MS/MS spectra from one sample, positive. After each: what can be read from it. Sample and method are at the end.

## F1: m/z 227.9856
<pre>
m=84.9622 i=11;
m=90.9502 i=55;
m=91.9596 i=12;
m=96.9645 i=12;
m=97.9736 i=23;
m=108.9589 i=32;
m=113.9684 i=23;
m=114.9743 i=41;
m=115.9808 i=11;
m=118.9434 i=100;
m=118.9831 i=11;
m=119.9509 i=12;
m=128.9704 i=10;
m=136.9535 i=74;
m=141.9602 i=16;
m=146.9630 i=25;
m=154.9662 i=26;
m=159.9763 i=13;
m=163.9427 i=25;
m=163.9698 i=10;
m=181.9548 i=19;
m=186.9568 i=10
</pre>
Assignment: Reads as inorganic or metal-containing ion. Eluted at 13 s.

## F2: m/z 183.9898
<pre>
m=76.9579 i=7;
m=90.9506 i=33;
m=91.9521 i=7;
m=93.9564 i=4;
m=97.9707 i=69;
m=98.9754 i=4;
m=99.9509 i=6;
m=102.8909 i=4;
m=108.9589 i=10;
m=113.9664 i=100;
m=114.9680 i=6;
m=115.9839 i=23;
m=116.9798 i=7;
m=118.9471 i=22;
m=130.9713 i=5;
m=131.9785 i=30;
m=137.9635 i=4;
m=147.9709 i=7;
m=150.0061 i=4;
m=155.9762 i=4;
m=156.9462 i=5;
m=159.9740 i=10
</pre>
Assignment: Reads as inorganic or metal-containing ion. Eluted at 14 s.

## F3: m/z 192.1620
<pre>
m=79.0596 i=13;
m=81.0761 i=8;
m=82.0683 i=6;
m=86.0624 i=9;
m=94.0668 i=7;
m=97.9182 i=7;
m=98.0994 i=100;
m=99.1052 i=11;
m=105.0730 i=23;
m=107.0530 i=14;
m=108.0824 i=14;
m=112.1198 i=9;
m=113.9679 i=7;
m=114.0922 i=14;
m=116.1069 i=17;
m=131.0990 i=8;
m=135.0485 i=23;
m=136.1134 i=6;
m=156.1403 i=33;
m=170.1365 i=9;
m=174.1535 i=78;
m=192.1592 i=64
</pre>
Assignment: Precursor loses 2 H2O to 156.1403. Eluted at 18 s.

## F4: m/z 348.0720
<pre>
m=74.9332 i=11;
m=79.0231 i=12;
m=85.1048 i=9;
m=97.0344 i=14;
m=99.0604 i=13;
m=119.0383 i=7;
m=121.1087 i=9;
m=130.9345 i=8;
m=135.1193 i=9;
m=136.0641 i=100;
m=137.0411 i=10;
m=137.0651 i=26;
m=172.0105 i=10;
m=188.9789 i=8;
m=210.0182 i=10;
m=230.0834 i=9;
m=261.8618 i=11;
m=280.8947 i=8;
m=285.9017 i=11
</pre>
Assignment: Likely formula C10H14N5O7P ([M+H]+, ion C10H15N5O7P+). Likely class: Purine nucleotides. Eluted at 25 s.

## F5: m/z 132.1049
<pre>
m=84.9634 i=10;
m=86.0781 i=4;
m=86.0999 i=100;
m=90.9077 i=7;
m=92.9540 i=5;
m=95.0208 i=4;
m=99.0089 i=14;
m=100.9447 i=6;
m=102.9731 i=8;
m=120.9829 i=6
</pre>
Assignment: Precursor loses CH2O2 to 86.0999. Eluted at 28 s.

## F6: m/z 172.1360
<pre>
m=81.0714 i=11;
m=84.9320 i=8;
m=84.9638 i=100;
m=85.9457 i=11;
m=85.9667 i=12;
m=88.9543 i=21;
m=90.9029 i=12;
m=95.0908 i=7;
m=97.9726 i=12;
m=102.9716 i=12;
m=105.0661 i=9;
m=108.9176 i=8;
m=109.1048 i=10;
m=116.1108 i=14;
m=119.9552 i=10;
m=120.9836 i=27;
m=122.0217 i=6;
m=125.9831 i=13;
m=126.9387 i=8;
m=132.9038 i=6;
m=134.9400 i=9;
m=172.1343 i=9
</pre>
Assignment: Reads as inorganic or metal-containing ion. A better scan would help confirm this. Eluted at 33 s.

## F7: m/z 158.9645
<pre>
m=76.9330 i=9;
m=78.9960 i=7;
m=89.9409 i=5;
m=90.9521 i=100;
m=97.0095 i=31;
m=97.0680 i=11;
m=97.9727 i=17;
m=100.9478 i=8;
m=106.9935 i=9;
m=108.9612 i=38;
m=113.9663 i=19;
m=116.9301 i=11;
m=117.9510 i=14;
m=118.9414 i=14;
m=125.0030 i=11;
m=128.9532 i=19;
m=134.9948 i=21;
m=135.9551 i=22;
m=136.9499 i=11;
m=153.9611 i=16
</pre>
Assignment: Reads as inorganic or metal-containing ion. A better scan would help confirm this. Eluted at 34 s.

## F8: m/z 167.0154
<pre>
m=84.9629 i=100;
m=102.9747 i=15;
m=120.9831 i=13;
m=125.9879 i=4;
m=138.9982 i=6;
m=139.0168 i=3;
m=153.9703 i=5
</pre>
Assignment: Reads as inorganic or metal-containing ion. Eluted at 36 s.

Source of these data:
Sample origin: Mus musculus
Instrument: maXis
Material: ear tissue
Title: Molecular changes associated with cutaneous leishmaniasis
